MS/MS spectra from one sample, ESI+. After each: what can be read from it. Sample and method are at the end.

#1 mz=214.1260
strong (>30%): 102.0009 [C3H4NOS+ loss of C8H16] 214.1260 [precursor]
Which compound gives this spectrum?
Ion C11H20NOS+, likely [M+H]+ of C11H19NOS; structure open. A better scan would help confirm this. tR 9.5 min.
Ranked candidates for C11H19NOS [M+H]+: 0.29 Octhilinone, CCCCCCCCn1sccc1=O | 0.71 none of these

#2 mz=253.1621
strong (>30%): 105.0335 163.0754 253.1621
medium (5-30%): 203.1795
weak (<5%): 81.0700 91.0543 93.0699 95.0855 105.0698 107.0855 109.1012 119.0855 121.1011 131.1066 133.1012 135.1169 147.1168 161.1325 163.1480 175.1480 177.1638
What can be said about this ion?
Low-mass fragments fit 147.1168 C11H15+, 121.1011 C9H13+, 107.0855 C8H11+, 95.0855 C7H11+. tR 9.5 min.

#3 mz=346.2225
strong (>30%): 91.0543 [C7H7+] 211.2058 [C14H27O+ loss of C3H5NO5] 233.1902 [C16H25O+ loss of CH7NO5]
medium (5-30%): 81.0701 [C6H9+] 84.0812 85.0648 [C5H9O+] 85.1014 [C6H13+] 95.0856 [C7H11+] 100.0756 107.0856 [C8H11+] 109.1014 [C8H13+] 114.1279 135.0806 [C9H11O+] 149.0964 [C10H13O+ loss of C7H19NO5] 155.1429 [C10H19O+ loss of C7H13NO5] 163.1121 [C11H15O+ loss of C6H17NO5] 240.2689 247.2058 254.2481 265.1617 271.2059 283.1678 311.1646 328.3001 329.1750
weak (<5%): 83.0858 [C6H11+] 93.0699 [C7H9+] 187.1118 [C13H15O+ loss of C4H17NO5]
Annotation?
Best ion formula, uncertain: C17H32NO6+. tR 9.6 min.

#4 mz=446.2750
strong (>30%): 81.0700 [C6H9+] 85.0649 [C5H9O+] 93.0704 [C7H9+] 95.0495 [C6H7O+] 95.0856 [C7H11+] 97.0652 [C6H9O+] 99.0444 [C5H7O2+] 105.0704 [C8H9+] 107.0857 [C8H11+] 109.0652 [C7H9O+] 109.1013 [C8H13+] 111.0441 [C6H7O2+] 119.0862 [C9H11+] 121.1017 [C9H13+] 123.0809 [C8H11O+] 129.0549 [C6H9O3+] 133.1014 [C10H13+] 159.1176 [C12H15+] 175.1125 [C12H15O+] 183.1025 [C10H15O3+] 201.1128 [C10H17O4+] 383.2227 401.2182 [C20H33O8+ loss of C2H7N] 411.2155 429.2283 446.2741 [precursor]
medium (5-30%): 149.0973 171.1175 [C13H15+]
What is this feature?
Ion C22H40NO8+, likely [M+NH4]+ of C22H36O8; structure open. tR 9.6 min.

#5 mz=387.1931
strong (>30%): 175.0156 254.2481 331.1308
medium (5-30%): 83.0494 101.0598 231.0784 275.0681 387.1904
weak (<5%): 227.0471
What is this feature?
Ion C21H27N2O5+, likely [M+H]+ of C21H26N2O5; structure open. tR 9.7 min.

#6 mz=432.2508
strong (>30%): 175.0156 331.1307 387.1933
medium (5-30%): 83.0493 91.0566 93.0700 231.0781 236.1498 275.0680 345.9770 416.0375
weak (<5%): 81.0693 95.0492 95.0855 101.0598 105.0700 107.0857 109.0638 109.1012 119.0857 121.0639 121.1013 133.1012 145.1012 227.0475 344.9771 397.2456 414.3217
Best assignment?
Mass differences fit C2H7N to 387.1933. Low-mass fragments fit 93.0700 C7H9+, 83.0493 C5H7O+. Candidate ion formulas, none certain: C21H39NO6P+, score 0.17. tR 9.7 min.

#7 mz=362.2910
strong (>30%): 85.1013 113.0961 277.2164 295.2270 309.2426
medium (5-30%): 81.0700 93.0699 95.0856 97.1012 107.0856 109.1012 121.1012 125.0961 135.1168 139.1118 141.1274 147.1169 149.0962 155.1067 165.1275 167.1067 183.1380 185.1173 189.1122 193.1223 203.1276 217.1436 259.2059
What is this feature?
Low-mass fragments fit 155.1067 C9H15O2+, 149.0962 C10H13O+, 147.1169 C11H15+, 141.1274 C9H17O+, 139.1118 C9H15O+, 135.1168 C10H15+, 125.0961 C8H13O+, 121.1012 C9H13+, 113.0961 C7H13O+, 109.1012 C8H13+, 107.0856 C8H11+, 97.1012 C7H13+, 95.0856 C7H11+, 93.0699 C7H9+, 85.1013 C6H13+, 81.0700 C6H9+. Candidate ion formulas, none certain: C19H40NO5+, score 0.48. tR 9.7 min.

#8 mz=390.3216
strong (>30%): 390.3213 [precursor]
medium (5-30%): 81.0702 [C6H9+] 95.0856 [C7H11+] 107.0856 [C8H11+] 109.1012 [C8H13+] 121.1012 [C9H13+] 132.0657 277.2154 [C18H29O2+ loss of C3H15NO3] 295.2274 [C18H31O3+ loss of C3H13NO2] 309.2427 [C19H33O3+ loss of C2H11NO2] 355.1904 372.3253 373.2023
weak (<5%): 93.0700 [C7H9+] 95.0493 [C6H7O+] 105.0700 [C8H9+] 113.0962 [C7H13O+] 123.0806 [C8H11O+] 131.0858 [C10H11+] 133.1012 [C10H13+] 135.1166 [C10H15+] 147.1171 [C11H15+] 149.0962 [C10H13O+] 157.1015 [C12H13+] 159.1172 [C12H15+] 276.2042 345.2057 358.3103
Annotation?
Best ion formula, uncertain: C21H44NO5+. A better scan would help confirm this. tR 9.7 min.

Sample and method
Source given for the study: environmental samples
Acquired on: Q Exactive
Study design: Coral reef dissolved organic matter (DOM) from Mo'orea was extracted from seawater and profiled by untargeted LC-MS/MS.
Setting: coral reef, Mo'orea
Method: Q Exactive LC-MS/MS, PPL extract
Material: seawater DOM (PPL extract)
Data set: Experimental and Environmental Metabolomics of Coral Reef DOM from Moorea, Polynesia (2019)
